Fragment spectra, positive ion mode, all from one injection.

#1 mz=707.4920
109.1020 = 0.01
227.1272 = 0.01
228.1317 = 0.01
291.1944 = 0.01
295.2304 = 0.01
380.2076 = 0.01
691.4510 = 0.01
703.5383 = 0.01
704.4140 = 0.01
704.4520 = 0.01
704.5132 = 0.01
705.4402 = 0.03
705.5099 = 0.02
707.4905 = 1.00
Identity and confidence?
Ion formula probably C35H72NaO12+. This ion alone may not settle the call. tR 6.6 min.

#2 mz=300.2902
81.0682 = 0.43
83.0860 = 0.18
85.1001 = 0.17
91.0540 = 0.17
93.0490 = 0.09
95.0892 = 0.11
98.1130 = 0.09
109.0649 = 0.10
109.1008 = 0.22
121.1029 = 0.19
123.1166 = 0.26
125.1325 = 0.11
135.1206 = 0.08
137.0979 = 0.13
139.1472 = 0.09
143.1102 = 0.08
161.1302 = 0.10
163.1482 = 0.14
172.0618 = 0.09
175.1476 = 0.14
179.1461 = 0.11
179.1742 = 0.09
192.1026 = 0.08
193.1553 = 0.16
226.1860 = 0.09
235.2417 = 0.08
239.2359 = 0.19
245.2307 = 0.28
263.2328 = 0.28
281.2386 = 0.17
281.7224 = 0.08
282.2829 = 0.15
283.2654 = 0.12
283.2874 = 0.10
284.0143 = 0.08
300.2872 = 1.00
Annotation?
Fragments with one fitting formula: 139.1472 C10H19+, 125.1325 C9H17+, 91.0540 C7H7+, 83.0860 C6H11+. Often a marker: 91.0540 (benzyl or tropylium); isomers are possible. No confident formula. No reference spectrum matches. tR 6.6 min.

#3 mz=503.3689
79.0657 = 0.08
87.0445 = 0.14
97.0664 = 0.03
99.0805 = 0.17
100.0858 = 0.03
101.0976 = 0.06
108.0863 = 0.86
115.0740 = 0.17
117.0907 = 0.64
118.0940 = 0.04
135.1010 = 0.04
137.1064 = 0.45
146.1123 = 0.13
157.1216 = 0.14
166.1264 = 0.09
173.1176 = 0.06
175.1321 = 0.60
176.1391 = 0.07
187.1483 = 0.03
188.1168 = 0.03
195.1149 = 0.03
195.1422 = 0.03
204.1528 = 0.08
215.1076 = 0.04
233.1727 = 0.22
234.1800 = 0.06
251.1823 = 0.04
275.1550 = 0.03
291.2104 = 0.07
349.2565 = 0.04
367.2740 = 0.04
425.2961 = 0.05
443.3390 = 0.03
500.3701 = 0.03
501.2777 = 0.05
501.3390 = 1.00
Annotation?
Fragments with one fitting formula: 173.1176 C9H17O3+, 137.1064 C8H13N2+, 117.0907 C6H13O2+, 99.0805 C6H11O+, 87.0445 C4H7O2+. No confident formula. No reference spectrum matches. tR 6.6 min.

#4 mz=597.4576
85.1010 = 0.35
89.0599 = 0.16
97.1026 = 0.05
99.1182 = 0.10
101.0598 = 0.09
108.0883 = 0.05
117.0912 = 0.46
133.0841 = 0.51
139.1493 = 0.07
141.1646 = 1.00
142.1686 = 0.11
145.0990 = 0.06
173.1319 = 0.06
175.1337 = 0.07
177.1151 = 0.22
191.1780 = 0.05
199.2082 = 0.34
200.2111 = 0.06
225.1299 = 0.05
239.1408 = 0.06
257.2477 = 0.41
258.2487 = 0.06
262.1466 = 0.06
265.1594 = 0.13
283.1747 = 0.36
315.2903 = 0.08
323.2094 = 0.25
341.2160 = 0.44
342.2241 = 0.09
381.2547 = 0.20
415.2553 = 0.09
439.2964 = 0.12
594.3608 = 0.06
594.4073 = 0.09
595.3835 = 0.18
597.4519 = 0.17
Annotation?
Composition C31H65O10+; not identified further. A better scan would help confirm this. tR 6.7 min.

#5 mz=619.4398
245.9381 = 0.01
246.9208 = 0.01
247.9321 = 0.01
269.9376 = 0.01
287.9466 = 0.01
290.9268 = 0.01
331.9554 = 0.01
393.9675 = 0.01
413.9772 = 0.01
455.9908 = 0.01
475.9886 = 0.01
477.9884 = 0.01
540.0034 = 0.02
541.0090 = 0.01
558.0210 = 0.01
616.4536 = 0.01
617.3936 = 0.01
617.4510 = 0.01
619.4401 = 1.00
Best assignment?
Composition C31H64NaO10+; not identified further. This ion alone may not settle the call. tR 6.7 min.

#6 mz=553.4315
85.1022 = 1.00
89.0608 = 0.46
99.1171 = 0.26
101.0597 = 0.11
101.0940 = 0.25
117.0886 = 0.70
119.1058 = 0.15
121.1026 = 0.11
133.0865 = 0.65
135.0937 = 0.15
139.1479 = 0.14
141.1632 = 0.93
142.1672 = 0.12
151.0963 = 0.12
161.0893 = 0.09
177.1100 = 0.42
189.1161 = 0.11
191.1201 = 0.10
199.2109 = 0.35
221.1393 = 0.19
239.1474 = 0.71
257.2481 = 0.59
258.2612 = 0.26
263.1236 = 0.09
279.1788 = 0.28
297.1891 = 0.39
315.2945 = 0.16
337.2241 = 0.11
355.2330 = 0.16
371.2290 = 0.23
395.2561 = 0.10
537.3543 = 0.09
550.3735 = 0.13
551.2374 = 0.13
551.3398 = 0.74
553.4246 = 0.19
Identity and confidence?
Ion formula probably C29H61O9+. A better scan would help confirm this. tR 6.7 min.

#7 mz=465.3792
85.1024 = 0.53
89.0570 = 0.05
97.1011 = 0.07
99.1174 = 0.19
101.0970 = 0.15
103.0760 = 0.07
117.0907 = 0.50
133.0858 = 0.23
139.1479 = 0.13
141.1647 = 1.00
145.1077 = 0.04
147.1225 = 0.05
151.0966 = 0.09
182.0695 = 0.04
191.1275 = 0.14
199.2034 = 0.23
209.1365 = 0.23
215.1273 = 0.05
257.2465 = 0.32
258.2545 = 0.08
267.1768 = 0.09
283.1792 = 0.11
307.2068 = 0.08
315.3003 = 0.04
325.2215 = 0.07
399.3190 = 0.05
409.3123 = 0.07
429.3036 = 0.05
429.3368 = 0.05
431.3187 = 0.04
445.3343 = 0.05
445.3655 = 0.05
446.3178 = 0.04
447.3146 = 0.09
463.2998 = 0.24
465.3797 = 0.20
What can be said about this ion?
Ion formula probably C25H53O7+. A better scan would help confirm this. tR 6.7 min.

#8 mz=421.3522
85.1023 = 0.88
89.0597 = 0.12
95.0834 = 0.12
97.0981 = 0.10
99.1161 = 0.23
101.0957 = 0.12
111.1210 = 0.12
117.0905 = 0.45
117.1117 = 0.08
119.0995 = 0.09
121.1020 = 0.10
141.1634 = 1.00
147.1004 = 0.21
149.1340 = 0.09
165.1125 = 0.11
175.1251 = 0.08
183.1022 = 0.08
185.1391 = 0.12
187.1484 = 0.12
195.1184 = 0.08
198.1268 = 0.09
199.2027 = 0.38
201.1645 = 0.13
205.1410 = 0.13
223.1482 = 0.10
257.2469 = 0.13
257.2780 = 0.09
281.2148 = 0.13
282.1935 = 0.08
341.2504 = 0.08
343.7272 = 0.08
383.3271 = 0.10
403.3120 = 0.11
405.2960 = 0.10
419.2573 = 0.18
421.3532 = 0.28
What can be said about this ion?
Ion C23H49O6+, likely [M+H]+ of C23H48O6; structure open. A better scan would help confirm this. Confidence 0.71. tR 6.8 min.
Fragment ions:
421.3532: C23H49O6+ precursor
257.2469: C16H33O2+
187.1484: C14H19+
165.1125: C7H17O4+
147.1004: C7H15O3+
141.1634: C10H21+
117.0905: C6H13O2+
101.0957: C6H13O+
99.1161: C7H15+
